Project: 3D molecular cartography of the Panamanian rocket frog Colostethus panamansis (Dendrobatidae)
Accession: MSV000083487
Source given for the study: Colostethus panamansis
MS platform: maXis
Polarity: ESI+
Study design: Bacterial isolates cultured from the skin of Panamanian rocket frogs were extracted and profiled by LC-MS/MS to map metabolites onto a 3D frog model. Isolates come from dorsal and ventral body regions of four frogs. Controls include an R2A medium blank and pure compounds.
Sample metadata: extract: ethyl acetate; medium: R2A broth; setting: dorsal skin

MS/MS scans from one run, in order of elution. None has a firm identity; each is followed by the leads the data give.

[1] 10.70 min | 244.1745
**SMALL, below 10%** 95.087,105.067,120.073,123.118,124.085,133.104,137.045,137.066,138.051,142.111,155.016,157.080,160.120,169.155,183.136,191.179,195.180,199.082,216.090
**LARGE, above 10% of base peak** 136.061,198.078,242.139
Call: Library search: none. No confident formula. By mass alone: 123.118 C9H15+, 95.087 C7H11+.

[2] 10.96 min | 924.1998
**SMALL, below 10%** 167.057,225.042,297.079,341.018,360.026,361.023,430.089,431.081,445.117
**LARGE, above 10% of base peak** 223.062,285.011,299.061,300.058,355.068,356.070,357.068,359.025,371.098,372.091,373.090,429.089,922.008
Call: Reads as siloxane background ion.

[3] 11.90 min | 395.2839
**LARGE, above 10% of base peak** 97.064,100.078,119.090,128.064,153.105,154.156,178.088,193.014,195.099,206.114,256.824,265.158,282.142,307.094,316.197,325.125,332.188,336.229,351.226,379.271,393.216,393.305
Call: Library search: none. No confident formula.

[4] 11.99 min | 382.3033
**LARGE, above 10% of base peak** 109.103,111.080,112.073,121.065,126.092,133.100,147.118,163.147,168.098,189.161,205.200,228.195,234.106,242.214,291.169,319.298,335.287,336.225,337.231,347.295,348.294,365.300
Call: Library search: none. No confident formula. By mass alone: 109.103 C8H13+.

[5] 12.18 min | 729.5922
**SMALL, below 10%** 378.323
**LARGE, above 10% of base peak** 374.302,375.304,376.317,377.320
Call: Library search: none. Candidate ion formulas, none certain: C41H82N2O6P+ 0.10.

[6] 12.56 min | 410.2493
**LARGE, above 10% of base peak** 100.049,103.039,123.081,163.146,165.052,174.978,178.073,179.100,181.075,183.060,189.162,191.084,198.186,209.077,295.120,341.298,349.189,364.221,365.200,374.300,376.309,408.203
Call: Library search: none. No confident formula. By mass alone: 103.039 C4H7O3+, 100.049 C3H6N3O+.

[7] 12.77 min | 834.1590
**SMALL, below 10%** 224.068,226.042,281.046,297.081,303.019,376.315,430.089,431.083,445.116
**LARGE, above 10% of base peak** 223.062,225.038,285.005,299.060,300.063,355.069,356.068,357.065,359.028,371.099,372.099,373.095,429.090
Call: Reads as siloxane background ion.

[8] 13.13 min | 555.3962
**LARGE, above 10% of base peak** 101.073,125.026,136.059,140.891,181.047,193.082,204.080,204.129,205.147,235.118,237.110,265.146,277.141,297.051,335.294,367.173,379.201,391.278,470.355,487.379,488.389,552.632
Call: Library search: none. No confident formula.

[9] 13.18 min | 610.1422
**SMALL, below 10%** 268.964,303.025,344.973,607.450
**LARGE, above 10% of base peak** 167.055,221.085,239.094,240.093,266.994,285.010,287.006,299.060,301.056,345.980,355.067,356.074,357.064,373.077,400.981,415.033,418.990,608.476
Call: Reads as siloxane background ion.

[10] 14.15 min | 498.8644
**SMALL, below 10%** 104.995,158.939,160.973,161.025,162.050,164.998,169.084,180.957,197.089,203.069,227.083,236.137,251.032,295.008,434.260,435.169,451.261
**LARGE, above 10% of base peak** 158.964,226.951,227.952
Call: Reads as salt cluster ion (C6H12O10Cl2PNa5K+).

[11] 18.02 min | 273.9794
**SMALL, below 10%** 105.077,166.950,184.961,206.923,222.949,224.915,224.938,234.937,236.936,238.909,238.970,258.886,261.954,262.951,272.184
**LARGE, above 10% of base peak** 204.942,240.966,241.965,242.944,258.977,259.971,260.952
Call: Reads as inorganic or metal-containing ion.

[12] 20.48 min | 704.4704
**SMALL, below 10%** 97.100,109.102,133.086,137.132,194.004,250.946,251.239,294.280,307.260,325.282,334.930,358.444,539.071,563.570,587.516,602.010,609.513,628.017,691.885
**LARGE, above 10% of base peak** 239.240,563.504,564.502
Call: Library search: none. No confident formula. By mass alone: 109.102 C8H13+, 97.100 C7H13+.
